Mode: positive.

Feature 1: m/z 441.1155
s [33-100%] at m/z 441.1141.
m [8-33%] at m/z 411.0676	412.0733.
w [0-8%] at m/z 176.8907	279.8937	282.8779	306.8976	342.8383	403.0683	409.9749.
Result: Ion formula probably C21H22NaO9+. It comes off at 339 s.

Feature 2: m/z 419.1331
s [33-100%] at m/z 389.0857 [C19H17O9+]	419.1324 [precursor].
m [8-33%] at m/z 331.0466 [C16H11O8+]	346.0664	361.0914 [C18H17O8+]	390.0888	404.1099.
w [0-8%] at m/z 328.0549	371.0790	374.0658.
Result: [M+H]+ of C21H22O9; a weak lead is 7-Hydroxy-3,3',4',5,6,8-hexamethoxyflavone, COc1ccc(-c2oc3c(OC)c(O)c(OC)c(OC)c3c(=O)c2OC)cc1OC or something close to it. Class: Flavonoids. Confidence 0.52. It comes off at 340 s.
Ranked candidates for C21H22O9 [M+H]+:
- COc1ccc(-c2oc3c(OC)c(OC)c(OC)c(O)c3c(=O)c2OC)cc1OC 30%
- Natsudaidain, COc1ccc(-c2oc3c(OC)c(OC)c(OC)c(OC)c3c(=O)c2O)cc1OC 7%
- 7-Hydroxy-3,3',4',5,6,8-hexamethoxyflavone, COc1ccc(-c2oc3c(OC)c(O)c(OC)c(OC)c3c(=O)c2OC)cc1OC 5%
- Gardenin A, COc1cc(-c2cc(=O)c3c(O)c(OC)c(OC)c(OC)c3o2)cc(OC)c1OC 3%
- none of these 55%

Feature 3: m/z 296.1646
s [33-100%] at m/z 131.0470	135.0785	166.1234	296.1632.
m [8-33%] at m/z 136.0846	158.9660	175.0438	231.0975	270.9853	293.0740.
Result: Likely formula C19H21NO2 ([M+H]+, ion C19H22NO2+). Much of the strong signal is not assigned to this ion. It comes off at 342 s.

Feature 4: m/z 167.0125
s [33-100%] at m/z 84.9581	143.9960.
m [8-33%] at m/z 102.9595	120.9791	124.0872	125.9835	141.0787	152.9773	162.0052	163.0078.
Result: Reads as inorganic or metal-containing ion. Confidence 0.80. It comes off at 346 s.

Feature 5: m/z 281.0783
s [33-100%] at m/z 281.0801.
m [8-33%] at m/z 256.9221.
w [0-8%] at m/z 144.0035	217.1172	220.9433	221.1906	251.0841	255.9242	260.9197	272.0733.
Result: Ion formula probably C15H14NaO4+. This scan alone may not settle the call. It comes off at 346 s.

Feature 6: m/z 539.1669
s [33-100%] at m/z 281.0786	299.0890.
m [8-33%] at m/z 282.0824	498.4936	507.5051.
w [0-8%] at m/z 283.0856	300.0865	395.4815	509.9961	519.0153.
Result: The ion is C30H28NaO8+. This scan alone may not settle the call. Confidence 0.92. It comes off at 347 s.

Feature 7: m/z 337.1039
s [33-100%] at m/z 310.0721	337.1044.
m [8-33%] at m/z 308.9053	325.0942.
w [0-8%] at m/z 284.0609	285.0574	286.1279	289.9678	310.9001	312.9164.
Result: The ion is C18H18NaO5+. Another ion of the same compound would help confirm this. It comes off at 354 s.

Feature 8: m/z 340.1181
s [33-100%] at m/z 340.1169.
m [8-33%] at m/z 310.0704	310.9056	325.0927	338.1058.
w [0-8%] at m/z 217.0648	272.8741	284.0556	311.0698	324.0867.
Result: Likely formula C19H17NO5 ([M+H]+, ion C19H18NO5+). It comes off at 354 s.

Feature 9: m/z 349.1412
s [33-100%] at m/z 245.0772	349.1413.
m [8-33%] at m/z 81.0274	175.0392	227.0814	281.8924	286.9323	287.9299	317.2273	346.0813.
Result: Ion formula probably C20H22NaO4+. Another ion of the same compound would help confirm this. It comes off at 356 s.

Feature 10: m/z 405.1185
s [33-100%] at m/z 405.1174 [precursor].
m [8-33%] at m/z 347.0770 [C17H15O8+]	357.0534	375.0728 [C18H15O9+].
w [0-8%] at m/z 317.0215	327.9065	332.0464	333.0598 [C16H13O8+]	376.0771	389.0884 [C19H17O9+].
Result: Likely formula C20H20O9 ([M+H]+, ion C20H21O9+). Confidence 0.83. It comes off at 356 s.
Ranked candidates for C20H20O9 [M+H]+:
- 5,3'-dihydroxy-3,6,7,8,4'-pentamethoxyflavone, COc1ccc(-c2oc3c(OC)c(OC)c(OC)c(O)c3c(=O)c2OC)cc1O 4%
- 3,5-dihydroxy-6,7,8,3',4'-pentamethoxyflavone, COc1ccc(-c2oc3c(OC)c(OC)c(OC)c(O)c3c(=O)c2O)cc1OC 4%
- 5,4'-Dihydroxy-3,6,7,8,3'-pentamethoxyflavone, COc1cc(-c2oc3c(OC)c(OC)c(OC)c(O)c3c(=O)c2OC)ccc1O 3%
- none of these 89%

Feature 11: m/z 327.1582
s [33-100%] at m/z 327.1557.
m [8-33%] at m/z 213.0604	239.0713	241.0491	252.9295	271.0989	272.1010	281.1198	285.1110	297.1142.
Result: Likely formula C20H22O4 ([M+H]+, ion C20H23O4+). It comes off at 356 s.

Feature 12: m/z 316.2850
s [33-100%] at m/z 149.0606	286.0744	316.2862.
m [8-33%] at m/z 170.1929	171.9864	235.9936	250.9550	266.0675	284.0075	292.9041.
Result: Ion formula probably C18H38NO3+. It comes off at 360 s.

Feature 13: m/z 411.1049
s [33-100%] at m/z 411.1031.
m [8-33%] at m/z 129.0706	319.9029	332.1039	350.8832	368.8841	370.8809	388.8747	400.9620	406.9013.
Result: Ion formula probably C20H20NaO8+. It comes off at 361 s.

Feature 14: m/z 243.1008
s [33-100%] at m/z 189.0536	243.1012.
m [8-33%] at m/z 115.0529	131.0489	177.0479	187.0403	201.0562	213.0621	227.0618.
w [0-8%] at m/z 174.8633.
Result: The ion is C15H15O3+. It comes off at 364 s.

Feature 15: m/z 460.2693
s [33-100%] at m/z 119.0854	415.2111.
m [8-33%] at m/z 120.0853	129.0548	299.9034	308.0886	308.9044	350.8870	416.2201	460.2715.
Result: Ranked ion formulas (unconfirmed): C26H38NO6+ (score 0.09, explains 40%). Mass differences fit C2H7N to 415.2111. Fragments with one fitting formula: 119.0854 C9H11+. It comes off at 366 s.

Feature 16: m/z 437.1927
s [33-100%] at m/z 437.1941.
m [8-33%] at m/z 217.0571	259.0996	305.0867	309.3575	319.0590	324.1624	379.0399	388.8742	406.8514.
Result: The ion is C24H30NaO6+. Another ion of the same compound would help confirm this. It comes off at 367 s.

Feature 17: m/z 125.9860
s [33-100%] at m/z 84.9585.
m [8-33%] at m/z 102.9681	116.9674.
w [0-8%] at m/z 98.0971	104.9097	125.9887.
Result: Reads as calcium adduct ion (CaC3H4NO2+). This scan alone may not settle the call. Confidence 0.85. It comes off at 369 s.

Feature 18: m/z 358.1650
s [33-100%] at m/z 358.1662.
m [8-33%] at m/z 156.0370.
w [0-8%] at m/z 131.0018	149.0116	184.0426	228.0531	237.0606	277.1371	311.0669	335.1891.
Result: Ion formula probably C20H24NO5+. This scan alone may not settle the call. It comes off at 373 s.

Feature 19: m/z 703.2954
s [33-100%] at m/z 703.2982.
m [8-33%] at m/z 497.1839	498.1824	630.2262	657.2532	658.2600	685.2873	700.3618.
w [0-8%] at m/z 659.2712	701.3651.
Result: Mass differences fit H2O to 685.2873, C2H6O to 657.2532. It comes off at 376 s.

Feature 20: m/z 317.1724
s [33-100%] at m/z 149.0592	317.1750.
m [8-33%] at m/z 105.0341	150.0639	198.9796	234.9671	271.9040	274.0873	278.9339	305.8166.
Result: Ion formula probably C17H26NaO4+. It comes off at 376 s.

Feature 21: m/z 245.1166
s [33-100%] at m/z 131.0501 [C9H7O+]	189.0551 [C11H9O3+]	245.1172.
m [8-33%] at m/z 103.0537 [C8H7+]	181.0111	189.0342	190.0591	195.0635	210.0697	231.0874.
Result: Tentatively Osthole, COc1ccc2ccc(=O)oc2c1CC=C(C)C (C15H16O3, [M+H]+). Confidence 0.57. It comes off at 378 s.
Ranked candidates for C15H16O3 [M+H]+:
- Osthole, COc1ccc2ccc(=O)oc2c1CC=C(C)C 57%
- 7-methoxy-8-pent-2-enylchromen-2-one, CCC=CCc1c(OC)ccc2ccc(=O)oc12 9%
- 7-methoxy-8-(3-methylbut-3-enyl)chromen-2-one, C=C(C)CCc1c(OC)ccc2ccc(=O)oc12 4%
- none of these 30%

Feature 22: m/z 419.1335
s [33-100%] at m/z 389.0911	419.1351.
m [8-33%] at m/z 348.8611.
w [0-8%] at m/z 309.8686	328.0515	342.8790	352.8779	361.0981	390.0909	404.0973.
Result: Ion formula probably C21H23O9+. It comes off at 378 s.

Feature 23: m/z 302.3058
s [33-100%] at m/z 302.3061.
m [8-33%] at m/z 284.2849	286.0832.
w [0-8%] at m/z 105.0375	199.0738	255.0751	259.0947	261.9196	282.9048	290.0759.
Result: Ion formula probably C18H40NO2+. It comes off at 378 s.

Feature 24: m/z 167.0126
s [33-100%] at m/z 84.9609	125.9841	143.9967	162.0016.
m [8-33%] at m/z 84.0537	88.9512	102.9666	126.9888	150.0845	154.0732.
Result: Reads as inorganic or metal-containing ion. Confidence 0.80. It comes off at 385 s.

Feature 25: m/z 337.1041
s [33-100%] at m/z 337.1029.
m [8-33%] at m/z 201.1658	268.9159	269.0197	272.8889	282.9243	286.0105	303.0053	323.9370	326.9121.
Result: Ion formula probably C18H18NaO5+. Another ion of the same compound would help confirm this. It comes off at 385 s.

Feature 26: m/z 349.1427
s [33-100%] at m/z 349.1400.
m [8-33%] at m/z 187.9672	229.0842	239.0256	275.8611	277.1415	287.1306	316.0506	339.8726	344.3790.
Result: Ion formula probably C20H22NaO4+. Another ion of the same compound would help confirm this. It comes off at 389 s.

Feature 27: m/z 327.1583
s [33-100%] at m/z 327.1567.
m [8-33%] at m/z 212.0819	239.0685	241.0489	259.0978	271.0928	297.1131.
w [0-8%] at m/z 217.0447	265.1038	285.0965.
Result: Ion formula probably C20H23O4+. It comes off at 393 s.

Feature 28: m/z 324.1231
s [33-100%] at m/z 294.0760 [C17H12NO4+]	324.1214 [precursor].
m [8-33%] at m/z 281.0789 [C17H13O4+]	295.0779	299.0887.
w [0-8%] at m/z 229.0838 [C14H13O3+]	239.0679 [C15H11O3+]	259.0977 [C15H15O4+]	297.1139 [C18H17O4+]	309.0952.
Result: Ion formula probably C19H18NO4+. Confidence 0.84. It comes off at 396 s.

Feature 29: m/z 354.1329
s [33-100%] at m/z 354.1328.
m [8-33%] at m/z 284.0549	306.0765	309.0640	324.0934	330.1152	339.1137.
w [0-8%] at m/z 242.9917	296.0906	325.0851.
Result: Ion formula probably C20H20NO5+. It comes off at 396 s.

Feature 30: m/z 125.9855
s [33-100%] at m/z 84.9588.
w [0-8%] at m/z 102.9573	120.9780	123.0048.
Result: Reads as calcium adduct ion (CaC3H4NO2+). This scan alone may not settle the call. Confidence 0.88. It comes off at 401 s.

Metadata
Organism or sample type: Citrus sinensis
Acquired on: maXis 4G
Preparation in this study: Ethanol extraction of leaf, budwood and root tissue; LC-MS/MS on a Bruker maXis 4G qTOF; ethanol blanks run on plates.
Extract: ethanol
Setting: orchard grove
Strain: Valencia scion
Material: Leaf
Disease rating: 5
Genotype: rootstock Swingle
Health: Sick
Dataset: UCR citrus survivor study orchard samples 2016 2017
